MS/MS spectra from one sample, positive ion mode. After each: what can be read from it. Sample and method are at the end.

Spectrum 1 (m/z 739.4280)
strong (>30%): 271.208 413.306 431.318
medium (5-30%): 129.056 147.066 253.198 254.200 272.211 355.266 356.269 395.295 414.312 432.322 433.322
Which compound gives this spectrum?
[M+H]+ of C39H62O13; a weak lead is CC1OC(OC2C(OC3CCC4(C)C(=CCC5C4CCC4(C)C5CC5OC6(CCC(CO)CO6)C(C)C54)C3)OC(CO)C(O)C2O)C(O)C(O)C1O or something close to it. Class: Steroids and steroid derivatives. Elutes at 293 s.
Annotated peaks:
- 431.318 C27H43O4+
- 413.306 C27H41O3+
- 355.266 C24H35O2+
- 271.208 C19H27O+
- 253.198 C19H25+
- 147.066 C6H11O4+
- 129.056 C6H9O3+

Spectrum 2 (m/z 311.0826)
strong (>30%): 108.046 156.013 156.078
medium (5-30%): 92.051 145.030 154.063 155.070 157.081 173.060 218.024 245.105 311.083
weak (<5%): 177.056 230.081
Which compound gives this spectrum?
Likely Sulfadimethoxine, COc1cc(NS(=O)(=O)c2ccc(N)cc2)nc(OC)n1 (C12H14N4O4S, [M+H]+). Class: Benzene and substituted derivatives. Elutes at 260 s.
Annotated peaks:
- 311.083 C12H15N4O4S+ precursor
- 245.105 C12H13N4O2+ loss of H2O2S
- 218.024 C6H8N3O4S+ (*S(=O)(=O)Nc1cc(OC)nc(OC)n1)
- 177.056 C10H9O3+
- 156.078 C6H10N3O2+ (*Nc1cc(OC)nc(OC)n1)
- 156.013 C6H6NO2S+ (*S(=O)(=O)c1ccc(N)cc1)
- 154.063 C6H8N3O2+ (*Nc1cc(OC)nc(OC)n1)
- 145.030 C9H5O2+
- 108.046 C6H6NO+
- 92.051 C6H6N+ (*c1ccc(N)cc1)
Ranked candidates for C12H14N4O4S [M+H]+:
- Sulfadimethoxine, COc1cc(NS(=O)(=O)c2ccc(N)cc2)nc(OC)n1: 0.79
- sulphamoprine, COc1cc(OC)nc(NS(=O)(=O)c2ccc(N)cc2)n1: 0.09
- Sulfadoxine, COc1ncnc(NS(=O)(=O)c2ccc(N)cc2)c1OC: 0.05
- none of these: 0.07

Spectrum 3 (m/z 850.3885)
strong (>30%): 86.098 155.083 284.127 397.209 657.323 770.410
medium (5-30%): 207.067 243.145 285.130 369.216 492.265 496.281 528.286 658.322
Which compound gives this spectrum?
Best ion formula, uncertain: C50H52N5O8+. Another ion of the same compound would help confirm this. Elutes at 260 s.
Annotated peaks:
- 528.286 C27H38N5O6+
- 397.209 C18H29N4O6+
- 369.216 C17H29N4O5+
- 284.127 C12H18N3O5+
- 155.083 C7H11N2O2+
- 86.098 C5H12N+

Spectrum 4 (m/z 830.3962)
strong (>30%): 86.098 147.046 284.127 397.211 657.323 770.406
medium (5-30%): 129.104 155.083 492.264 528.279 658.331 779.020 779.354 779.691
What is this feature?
By mass alone: 129.104 C6H13N2O+, 86.098 C5H12N+. Possible markers: 86.098 (leucine or isoleucine immonium). No formula scored well. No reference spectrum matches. Elutes at 264 s.

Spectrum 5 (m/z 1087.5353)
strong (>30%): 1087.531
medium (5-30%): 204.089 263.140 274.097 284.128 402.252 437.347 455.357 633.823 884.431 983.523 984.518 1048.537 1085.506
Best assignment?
Best ion formula, uncertain: C51H84NaO23+. Another ion of the same compound would help confirm this. Elutes at 278 s.

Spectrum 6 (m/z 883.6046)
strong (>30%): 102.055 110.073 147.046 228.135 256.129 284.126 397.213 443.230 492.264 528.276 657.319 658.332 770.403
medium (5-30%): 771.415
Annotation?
By mass alone: 102.055 C4H8NO2+. No formula scored well. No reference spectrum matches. Elutes at 257 s.

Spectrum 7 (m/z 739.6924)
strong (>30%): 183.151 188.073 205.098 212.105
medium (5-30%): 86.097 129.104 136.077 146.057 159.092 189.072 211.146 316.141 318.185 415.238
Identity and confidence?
By mass alone: 136.077 C8H10NO+, 129.104 C6H13N2O+, 86.097 C5H12N+. Possible markers: 136.077 (tyrosine immonium), 86.097 (leucine or isoleucine immonium). No formula scored well. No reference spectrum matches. Elutes at 268 s.

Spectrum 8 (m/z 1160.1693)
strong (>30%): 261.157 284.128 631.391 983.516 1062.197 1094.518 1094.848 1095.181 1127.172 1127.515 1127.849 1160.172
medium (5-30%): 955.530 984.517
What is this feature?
Mass differences fit H3PO4 to 1062.197. No formula scored well. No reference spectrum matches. Elutes at 258 s.

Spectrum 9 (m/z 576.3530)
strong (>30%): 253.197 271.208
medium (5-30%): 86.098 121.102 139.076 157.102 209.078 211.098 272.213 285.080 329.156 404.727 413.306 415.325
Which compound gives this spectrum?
By mass alone: 121.102 C9H13+, 86.098 C5H12N+. No formula scored well. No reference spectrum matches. Elutes at 277 s.

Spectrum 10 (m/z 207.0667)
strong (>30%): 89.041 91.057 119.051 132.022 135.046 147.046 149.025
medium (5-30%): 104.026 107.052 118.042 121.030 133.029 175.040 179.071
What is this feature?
Composition C11H11O4+; not identified further. Class: Cinnamic acids and derivatives. Elutes at 260 s.
Annotated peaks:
- 179.071 C10H11O3+ loss of CO
- 175.040 C10H7O3+ loss of CH4O
- 149.025 C8H5O3+ loss of C3H6O
- 147.046 C9H7O2+ loss of C2H4O2
- 135.046 C8H7O2+ loss of C3H4O2
- 133.029 C8H5O2+ loss of C3H6O2
- 121.030 C7H5O2+ loss of C4H6O2
- 119.051 C8H7O+ loss of C3H4O3
- 118.042 C8H6O+•
- 104.026 C7H4O+•

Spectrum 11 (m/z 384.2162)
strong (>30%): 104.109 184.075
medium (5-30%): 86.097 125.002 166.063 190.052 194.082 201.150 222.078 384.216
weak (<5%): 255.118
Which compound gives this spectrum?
Tentatively the lipid LPC 8:0 (C16H34NO7P, [M+H]+). Elutes at 269 s.
Annotated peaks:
- 384.216 C16H35NO7P+ precursor
- 255.118 C13H20O3P+
- 201.150 C11H21O3+
- 194.082 C10H12NO3+
- 184.075 C5H15NO4P+
- 166.063 C5H13NO3P+
- 125.002 C2H6O4P+
- 104.109 C5H14NO+
- 86.097 C5H12N+

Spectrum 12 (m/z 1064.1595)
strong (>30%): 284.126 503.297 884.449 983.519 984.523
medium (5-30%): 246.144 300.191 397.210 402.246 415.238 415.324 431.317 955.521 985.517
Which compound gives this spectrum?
No formula scored well. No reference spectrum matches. Elutes at 271 s.

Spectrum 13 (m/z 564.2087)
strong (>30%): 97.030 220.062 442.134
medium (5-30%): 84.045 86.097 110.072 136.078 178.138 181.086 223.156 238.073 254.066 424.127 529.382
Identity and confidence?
By mass alone: 136.078 C8H10NO+, 97.030 C5H5O2+, 86.097 C5H12N+, 84.045 C4H6NO+. Possible markers: 136.078 (tyrosine immonium). No formula scored well. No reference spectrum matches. Elutes at 288 s.

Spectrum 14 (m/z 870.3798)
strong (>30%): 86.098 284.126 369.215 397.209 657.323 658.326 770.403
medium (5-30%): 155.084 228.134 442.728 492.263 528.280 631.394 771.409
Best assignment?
By mass alone: 86.098 C5H12N+. Possible markers: 86.098 (leucine or isoleucine immonium). No formula scored well. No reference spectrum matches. Elutes at 258 s.

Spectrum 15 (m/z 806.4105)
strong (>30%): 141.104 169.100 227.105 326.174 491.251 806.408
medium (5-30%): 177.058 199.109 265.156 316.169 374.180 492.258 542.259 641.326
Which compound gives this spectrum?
By mass alone: 141.104 C7H13N2O+. No formula scored well. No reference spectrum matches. Elutes at 272 s.

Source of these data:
Source given for the study: food metagenome
Mass spectrometer: maXis
Study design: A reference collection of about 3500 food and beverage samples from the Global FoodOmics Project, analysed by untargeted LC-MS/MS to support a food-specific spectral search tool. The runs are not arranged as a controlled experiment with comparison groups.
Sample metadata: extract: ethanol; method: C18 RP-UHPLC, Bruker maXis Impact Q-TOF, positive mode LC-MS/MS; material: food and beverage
Dataset: Global Foodomics dataset 3500
